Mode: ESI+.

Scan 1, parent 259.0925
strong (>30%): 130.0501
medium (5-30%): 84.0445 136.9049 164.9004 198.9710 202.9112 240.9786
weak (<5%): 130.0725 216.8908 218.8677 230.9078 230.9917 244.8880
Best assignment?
The ion is C10H15N2O6+. This scan alone may not settle the call. Confidence 0.98. The spectrum may be mixed. RT 83 s. Energy setting: 32.

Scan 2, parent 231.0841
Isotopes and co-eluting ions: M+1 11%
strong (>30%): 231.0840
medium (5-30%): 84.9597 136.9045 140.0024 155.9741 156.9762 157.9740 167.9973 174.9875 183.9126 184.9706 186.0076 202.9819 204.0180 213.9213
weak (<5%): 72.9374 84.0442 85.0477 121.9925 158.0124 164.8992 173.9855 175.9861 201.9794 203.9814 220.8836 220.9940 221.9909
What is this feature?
Likely inorganic or metal-containing ion. This scan alone may not settle the call. Confidence 0.78. RT 84 s. Energy setting: 32.

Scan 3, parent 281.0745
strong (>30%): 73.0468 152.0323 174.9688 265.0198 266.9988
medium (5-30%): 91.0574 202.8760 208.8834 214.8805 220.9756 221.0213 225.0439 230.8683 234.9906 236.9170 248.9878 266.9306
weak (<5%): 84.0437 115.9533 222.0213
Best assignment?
Likely siloxane background ion. Confidence 0.95. The spectrum may be mixed. RT 85 s. Energy setting: 32.

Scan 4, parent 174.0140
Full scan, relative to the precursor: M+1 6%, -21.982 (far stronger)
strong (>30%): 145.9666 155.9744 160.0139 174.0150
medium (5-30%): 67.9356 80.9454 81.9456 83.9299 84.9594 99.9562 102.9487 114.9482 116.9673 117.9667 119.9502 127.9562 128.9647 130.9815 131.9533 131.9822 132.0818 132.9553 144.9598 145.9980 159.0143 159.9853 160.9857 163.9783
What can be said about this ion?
Likely inorganic or metal-containing ion. Confidence 0.80. RT 85 s. Energy setting: 32.

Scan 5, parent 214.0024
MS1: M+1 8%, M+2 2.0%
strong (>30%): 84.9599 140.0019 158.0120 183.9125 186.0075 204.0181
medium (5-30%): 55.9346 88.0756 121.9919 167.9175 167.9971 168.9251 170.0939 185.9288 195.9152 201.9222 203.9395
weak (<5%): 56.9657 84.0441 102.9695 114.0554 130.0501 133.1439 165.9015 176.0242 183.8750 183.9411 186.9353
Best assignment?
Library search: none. Formula: undetermined. Precursor loses CO to 186.0075, CH2O2 to 167.9971, C2H2O3 to 140.0019, C5H7NO3 to 84.9599. RT 85 s. Energy setting: 32.

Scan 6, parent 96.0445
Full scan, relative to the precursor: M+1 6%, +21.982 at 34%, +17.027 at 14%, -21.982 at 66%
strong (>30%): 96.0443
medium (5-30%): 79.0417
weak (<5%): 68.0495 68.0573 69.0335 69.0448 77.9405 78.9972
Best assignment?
Tentatively Pyridine-N-oxide, [O-][n+]1ccccc1 (C5H5NO, [M+H]+). Confidence 0.57. RT 85 s. Energy setting: 32.
Structure candidates for C5H5NO [M+H]+, most likely first: Pyridine-N-oxide, [O-][n+]1ccccc1 (0.57); N-cyclopenta-2,4-dien-1-ylidenehydroxylamine, ON=C1C=CC=C1 (0.22); other (0.21)

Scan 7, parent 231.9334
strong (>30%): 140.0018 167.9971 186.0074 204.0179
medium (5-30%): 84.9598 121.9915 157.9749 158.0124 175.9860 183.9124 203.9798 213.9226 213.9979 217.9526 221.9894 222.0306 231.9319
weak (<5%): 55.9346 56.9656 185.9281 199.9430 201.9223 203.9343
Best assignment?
Likely inorganic or metal-containing ion. This scan alone may not settle the call. Confidence 0.78. The spectrum may be mixed. RT 86 s. Energy setting: 32.

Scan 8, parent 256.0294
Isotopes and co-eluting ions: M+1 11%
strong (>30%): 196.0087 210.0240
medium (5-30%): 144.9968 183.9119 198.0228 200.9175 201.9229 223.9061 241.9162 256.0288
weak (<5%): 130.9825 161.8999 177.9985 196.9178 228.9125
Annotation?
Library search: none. Formula: undetermined. Precursor loses CH2O2 to 210.0240, C2H4O2 to 196.0087. RT 86 s. Energy setting: 32.

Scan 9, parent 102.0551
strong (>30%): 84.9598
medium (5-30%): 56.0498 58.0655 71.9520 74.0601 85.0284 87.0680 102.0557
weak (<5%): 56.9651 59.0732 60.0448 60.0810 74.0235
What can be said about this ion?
The ion is C4H8NO2+. Some main peaks are unassigned, so the spectrum may be mixed. The spectrum may be mixed. RT 88 s. Energy setting: 32.

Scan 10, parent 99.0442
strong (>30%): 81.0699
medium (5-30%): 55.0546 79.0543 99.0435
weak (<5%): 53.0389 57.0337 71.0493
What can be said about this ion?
C5H7O2+; most likely C5H6O2 as [M+H]+. No structure assigned. Some main peaks are unassigned, so the spectrum may be mixed. The spectrum may be mixed. RT 88 s. Energy setting: 32.

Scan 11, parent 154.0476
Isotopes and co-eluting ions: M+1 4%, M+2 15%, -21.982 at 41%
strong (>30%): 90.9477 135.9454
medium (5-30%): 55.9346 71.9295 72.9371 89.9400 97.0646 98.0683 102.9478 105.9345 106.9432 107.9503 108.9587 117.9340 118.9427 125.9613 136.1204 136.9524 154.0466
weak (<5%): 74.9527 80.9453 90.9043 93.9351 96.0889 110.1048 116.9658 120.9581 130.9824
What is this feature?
Likely inorganic or metal-containing ion. Confidence 0.80. RT 89 s. Energy setting: 32.

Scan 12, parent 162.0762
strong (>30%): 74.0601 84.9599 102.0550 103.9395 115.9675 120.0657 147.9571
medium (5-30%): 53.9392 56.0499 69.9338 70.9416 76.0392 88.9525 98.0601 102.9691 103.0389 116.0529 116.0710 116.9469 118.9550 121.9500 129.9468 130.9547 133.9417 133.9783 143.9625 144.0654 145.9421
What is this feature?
C6H12NO4+; most likely C6H11NO4 as [M+H]+. No structure assigned. Some main peaks are unassigned, so the spectrum may be mixed. The spectrum may be mixed. RT 89 s. Energy setting: 32.

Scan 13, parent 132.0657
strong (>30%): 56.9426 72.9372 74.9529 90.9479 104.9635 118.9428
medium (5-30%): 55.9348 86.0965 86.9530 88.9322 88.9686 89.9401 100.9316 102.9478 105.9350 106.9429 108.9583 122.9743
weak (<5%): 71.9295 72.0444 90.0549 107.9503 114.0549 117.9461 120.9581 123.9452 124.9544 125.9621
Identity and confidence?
Likely inorganic or metal-containing ion. Confidence 0.80. The spectrum may be mixed. RT 89 s. Energy setting: 32.

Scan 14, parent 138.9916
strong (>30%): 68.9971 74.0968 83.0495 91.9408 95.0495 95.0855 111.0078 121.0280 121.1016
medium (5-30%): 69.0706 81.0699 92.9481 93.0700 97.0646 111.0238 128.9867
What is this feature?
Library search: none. Formula: undetermined. The spectrum may be mixed. RT 90 s. Energy setting: 32.

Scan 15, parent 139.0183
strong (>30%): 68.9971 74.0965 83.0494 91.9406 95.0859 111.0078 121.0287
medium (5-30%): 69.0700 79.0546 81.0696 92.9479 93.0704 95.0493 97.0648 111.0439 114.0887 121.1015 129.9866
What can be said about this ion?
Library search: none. Formula: undetermined. The spectrum may be mixed. RT 90 s. Energy setting: 32.

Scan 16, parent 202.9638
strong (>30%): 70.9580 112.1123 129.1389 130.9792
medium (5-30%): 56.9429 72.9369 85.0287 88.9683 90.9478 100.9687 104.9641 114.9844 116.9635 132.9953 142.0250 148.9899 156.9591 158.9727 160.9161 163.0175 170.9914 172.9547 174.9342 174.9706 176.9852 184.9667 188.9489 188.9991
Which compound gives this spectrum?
Likely inorganic or metal-containing ion. Confidence 0.80. The spectrum may be mixed. RT 90 s. Energy setting: 32.

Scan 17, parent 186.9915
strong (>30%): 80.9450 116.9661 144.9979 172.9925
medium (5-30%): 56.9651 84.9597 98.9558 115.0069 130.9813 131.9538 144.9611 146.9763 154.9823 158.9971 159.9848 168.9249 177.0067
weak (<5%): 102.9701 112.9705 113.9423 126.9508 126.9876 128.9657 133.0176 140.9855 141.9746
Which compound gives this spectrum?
Likely inorganic or metal-containing ion. Confidence 0.80. The spectrum may be mixed. RT 92 s. Energy setting: 32.

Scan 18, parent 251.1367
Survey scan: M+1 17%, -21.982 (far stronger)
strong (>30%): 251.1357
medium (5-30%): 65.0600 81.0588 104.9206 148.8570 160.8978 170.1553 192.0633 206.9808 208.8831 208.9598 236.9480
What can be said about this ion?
The ion is C11H20N2NaO3+. Another ion of the same compound would help confirm this. RT 92 s. Energy setting: 32.

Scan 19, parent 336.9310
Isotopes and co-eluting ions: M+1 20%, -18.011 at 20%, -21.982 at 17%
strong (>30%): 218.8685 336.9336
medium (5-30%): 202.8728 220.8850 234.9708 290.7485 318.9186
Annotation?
Likely inorganic or metal-containing ion. Confidence 0.80. RT 92 s. Energy setting: 32.

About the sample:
Organism or sample type: Homo sapiens
Acquired on: Thermo Q Exactive HF-X Orbitrap
Run type: standard
Material: NIST SRM 1950 blood plasma
Sample: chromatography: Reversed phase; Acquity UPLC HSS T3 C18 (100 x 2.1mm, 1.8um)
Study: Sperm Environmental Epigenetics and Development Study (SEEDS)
